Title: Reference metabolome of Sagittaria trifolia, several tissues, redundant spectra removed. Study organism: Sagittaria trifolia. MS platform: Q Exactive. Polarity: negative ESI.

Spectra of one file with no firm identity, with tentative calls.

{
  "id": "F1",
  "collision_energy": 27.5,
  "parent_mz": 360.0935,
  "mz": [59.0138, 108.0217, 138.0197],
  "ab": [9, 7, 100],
  "ion": ["C2H3O2-", "", "C6H4NO3-"]
}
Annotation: [M+CH3COO]- of C12H15NO8; a weak lead is p-Nitrophenyl-alpha-galactopyranoside, O=[N+]([O-])c1ccc(OC2OC(CO)C(O)C(O)C2O)cc1 or something close to it. Confidence 0.52.
Ranked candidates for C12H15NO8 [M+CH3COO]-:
p-Nitrophenyl-alpha-galactopyranoside, O=[N+]([O-])c1ccc(OC2OC(CO)C(O)C(O)C2O)cc1 52%
O=[N+]([O-])c1ccccc1OC1OC(CO)C(O)C(O)C1O 24%
none of these 24%

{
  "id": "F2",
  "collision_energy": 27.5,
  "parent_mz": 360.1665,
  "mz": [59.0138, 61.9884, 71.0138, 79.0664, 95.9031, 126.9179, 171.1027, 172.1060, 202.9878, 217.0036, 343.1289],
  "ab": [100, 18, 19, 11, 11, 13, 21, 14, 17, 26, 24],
  "ion": ["C2H3O2-", "", "C3H3O2-", "", "", "", "C9H15O3-", "", "", "", ""]
}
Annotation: Ion formula probably C16H26NO8-. Confidence 0.85.

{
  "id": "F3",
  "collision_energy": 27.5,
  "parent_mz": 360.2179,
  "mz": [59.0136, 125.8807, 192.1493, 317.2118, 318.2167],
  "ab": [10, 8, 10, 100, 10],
  "ion": ["C2H3O2-", "", "", "C20H29O3-", ""]
}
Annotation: Ion C21H30NO4-, likely [M-H]- of C21H31NO4; structure open. Confidence 0.71.

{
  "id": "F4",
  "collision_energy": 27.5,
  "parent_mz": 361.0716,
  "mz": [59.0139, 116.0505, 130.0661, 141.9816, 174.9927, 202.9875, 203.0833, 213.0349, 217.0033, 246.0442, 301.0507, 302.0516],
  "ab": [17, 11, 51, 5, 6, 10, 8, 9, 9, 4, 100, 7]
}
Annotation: Losses from the precursor: C2H4O2 to 301.0507. Fragments with one fitting formula: 130.0661 C9H8N-, 116.0505 C8H6N-, 59.0139 C2H3O2-. Tentative formulas, best first: C13H17N2O8S- (score 0.45, explains 75%).

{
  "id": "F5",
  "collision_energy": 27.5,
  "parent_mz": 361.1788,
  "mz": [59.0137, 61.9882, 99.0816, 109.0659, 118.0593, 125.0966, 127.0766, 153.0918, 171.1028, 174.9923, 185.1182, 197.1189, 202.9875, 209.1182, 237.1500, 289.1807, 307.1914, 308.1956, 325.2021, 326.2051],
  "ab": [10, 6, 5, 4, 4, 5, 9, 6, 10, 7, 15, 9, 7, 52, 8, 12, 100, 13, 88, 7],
  "ion": ["C2H3O2-", "", "C6H11O-", "C7H9O-", "", "C8H13O-", "C7H11O2-", "C9H13O2-", "C9H15O3-", "", "C10H17O3-", "C11H17O3-", "", "C12H17O3-", "C14H21O3-", "C18H25O3-", "C18H27O4-", "", "C18H29O5-", ""]
}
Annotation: Ion formula probably C18H30ClO5-. Confidence 0.88.

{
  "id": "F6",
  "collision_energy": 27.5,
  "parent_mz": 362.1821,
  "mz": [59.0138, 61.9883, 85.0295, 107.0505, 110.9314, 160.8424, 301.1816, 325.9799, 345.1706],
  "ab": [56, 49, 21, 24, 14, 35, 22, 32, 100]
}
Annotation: Ion formula probably C16H28NO8-. Much of the strong signal is not assigned to this ion.

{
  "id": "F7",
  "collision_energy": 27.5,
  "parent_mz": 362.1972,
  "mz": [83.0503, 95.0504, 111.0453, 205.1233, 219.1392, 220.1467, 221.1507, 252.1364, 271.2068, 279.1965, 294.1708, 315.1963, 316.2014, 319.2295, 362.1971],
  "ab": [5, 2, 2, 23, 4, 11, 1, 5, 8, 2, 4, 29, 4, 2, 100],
  "ion": ["C5H7O-", "C6H7O-", "C6H7O2-", "C13H17O2-", "C14H19O2-", "C14H20O2-•", "", "C14H20O4-•", "C19H27O-", "C17H27O3-", "C16H24NO4-", "", "", "", "precursor"]
}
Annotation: Ion formula probably C20H28NO5-. Confidence 0.82.
Ranked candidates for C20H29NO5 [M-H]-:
CC(C)(C)c1cc(OCC(=O)NC2CCOC2=O)cc(C(C)(C)C)c1O 15%
none of these 85%

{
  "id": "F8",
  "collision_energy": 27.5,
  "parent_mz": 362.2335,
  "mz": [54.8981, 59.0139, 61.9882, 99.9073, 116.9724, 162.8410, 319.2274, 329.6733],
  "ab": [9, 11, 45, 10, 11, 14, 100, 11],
  "ion": ["", "C2H3O2-", "", "", "", "", "C20H31O3-", ""]
}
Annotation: Ion formula probably C21H32NO4-. Confidence 0.86.

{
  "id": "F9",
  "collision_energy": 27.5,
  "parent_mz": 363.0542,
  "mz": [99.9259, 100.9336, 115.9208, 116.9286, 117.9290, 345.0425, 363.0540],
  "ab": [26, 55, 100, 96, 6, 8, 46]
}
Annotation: Reads as inorganic or metal-containing ion. Confidence 0.80.

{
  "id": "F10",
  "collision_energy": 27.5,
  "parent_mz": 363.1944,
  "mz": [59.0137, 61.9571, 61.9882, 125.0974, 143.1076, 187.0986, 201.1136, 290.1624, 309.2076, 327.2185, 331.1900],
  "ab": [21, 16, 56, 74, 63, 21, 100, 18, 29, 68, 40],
  "ion": ["C2H3O2-", "", "", "C8H13O-", "C8H15O2-", "C9H15O4-", "C10H17O4-", "", "C18H29O4-", "C18H31O5-", ""]
}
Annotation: Ion formula probably C18H32ClO5-. Confidence 0.67.

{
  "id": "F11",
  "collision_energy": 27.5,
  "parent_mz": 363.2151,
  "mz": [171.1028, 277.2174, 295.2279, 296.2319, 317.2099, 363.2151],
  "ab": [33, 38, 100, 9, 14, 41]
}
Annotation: Losses from the precursor: CH2O2 to 317.2099. Fragments with one fitting formula: 171.1028 C9H15O3-.

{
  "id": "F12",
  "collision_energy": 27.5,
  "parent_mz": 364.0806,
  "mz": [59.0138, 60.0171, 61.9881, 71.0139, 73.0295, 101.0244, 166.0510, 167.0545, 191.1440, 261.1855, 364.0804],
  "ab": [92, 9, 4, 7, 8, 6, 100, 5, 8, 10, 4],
  "ion": ["C2H3O2-", "", "", "C3H3O2-", "C3H5O2-", "C4H5O3-", "C8H8NO3-", "", "", "", "precursor"]
}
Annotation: Ion formula probably C14H19ClNO8-. Confidence 0.61.

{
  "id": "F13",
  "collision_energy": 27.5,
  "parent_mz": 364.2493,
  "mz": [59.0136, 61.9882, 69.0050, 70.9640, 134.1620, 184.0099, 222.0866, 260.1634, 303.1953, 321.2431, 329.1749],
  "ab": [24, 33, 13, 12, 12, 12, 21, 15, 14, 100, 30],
  "ion": ["C2H3O2-", "", "", "", "", "", "", "", "", "C20H33O3-", ""]
}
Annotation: Ion formula probably C21H34NO4-. Confidence 0.85.

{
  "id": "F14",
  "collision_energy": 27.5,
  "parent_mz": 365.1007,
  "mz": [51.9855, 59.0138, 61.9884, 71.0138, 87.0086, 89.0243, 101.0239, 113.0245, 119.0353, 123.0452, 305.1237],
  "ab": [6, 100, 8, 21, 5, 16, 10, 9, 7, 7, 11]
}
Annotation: Tentative formulas, best first: C14H22O9P- (score 0.81, explains 80%). Assuming C14H22O9P-: fragment formulas: 123.0452 C7H7O2-, 119.0353 C4H7O4-, 113.0245 C5H5O3-, 101.0239 C4H5O3-, 89.0243 C3H5O3-, 87.0086 C3H3O3-, 71.0138 C3H3O2-, 59.0138 C2H3O2-.

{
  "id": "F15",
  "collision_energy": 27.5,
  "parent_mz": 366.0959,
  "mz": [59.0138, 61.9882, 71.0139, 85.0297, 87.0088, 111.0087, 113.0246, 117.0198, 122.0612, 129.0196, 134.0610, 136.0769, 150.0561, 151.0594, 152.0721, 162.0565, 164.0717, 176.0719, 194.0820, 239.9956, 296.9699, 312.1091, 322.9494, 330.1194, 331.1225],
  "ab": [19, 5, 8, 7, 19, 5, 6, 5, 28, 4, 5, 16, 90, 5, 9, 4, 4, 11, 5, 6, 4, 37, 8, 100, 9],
  "ion": ["C2H3O2-", "", "C3H3O2-", "C4H5O2-", "C3H3O3-", "C5H3O3-", "C5H5O3-", "C4H5O4-", "C7H8NO-", "C5H5O4-", "C8H8NO-", "C8H10NO-", "C8H8NO2-", "", "C8H10NO2-", "C9H8NO2-", "C9H10NO2-", "C10H10NO2-", "C10H12NO3-", "", "", "C14H18NO7-", "", "C14H20NO8-", ""]
}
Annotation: Ion C14H21ClNO8-, likely [M+Cl]- of C14H21NO8; structure open. Confidence 0.76.
Ranked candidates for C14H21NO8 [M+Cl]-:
Cc1ncc(COCC2OC(O)C(O)C(O)C2O)c(CO)c1O 6%
Pyridoxine + O-Hex, Cc1ncc(COC2OC(CO)C(O)C(O)C2O)c(CO)c1O 6%
none of these 88%

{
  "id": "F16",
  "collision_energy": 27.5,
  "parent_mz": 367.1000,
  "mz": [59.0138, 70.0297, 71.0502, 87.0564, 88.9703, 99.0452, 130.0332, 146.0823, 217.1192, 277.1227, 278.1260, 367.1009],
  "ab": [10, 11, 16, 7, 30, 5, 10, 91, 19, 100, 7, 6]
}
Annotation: Fragments with one fitting formula: 146.0823 C6H12NO3-, 87.0564 C3H7N2O-, 71.0502 C4H7O-, 70.0297 C3H4NO-, 59.0138 C2H3O2-. Tentative formulas, best first: C13H23N2O6S2- (score 0.26, explains 91%).
